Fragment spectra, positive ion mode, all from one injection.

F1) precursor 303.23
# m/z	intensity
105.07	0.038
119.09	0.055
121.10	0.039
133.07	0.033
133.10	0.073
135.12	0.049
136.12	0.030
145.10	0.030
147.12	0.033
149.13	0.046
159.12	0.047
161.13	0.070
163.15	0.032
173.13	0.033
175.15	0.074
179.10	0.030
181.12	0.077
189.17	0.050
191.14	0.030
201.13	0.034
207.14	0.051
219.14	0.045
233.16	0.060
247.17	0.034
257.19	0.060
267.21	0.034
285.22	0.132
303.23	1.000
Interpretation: Ion formula probably C20H31O2+. Eluted at 7.7 min.

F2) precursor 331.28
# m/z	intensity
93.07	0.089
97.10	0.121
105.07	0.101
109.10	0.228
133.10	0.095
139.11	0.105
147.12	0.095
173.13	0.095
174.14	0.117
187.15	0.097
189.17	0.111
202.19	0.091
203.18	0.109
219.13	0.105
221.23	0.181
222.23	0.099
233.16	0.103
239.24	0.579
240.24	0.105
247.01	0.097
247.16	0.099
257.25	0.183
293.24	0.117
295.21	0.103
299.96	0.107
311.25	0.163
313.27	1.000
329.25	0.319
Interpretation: Tentatively the lipid MG 16:0 (C19H38O4, [M+H]+). Eluted at 8.1 min.

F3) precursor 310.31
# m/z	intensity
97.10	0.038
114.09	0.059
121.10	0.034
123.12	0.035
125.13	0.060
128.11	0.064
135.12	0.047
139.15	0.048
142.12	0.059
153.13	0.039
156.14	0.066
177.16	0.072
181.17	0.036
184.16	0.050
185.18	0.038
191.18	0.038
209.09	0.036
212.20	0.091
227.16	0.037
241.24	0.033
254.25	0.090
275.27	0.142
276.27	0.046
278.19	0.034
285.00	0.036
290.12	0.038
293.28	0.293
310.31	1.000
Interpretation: Tentatively the lipid FA 20:1 amide (C20H39NO, [M+H]+). Eluted at 9.2 min.

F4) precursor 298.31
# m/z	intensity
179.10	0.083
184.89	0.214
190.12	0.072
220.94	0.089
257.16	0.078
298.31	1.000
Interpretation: Ion formula probably C19H40NO+. Eluted at 10.5 min.

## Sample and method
Organism: Cyanobacteria
Instrument: maXis
Preparation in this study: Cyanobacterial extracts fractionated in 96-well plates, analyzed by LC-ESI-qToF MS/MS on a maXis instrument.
Sample metadata: method: LC-ESI-qToF MS/MS, maXis
Data set: Cyanobacteria
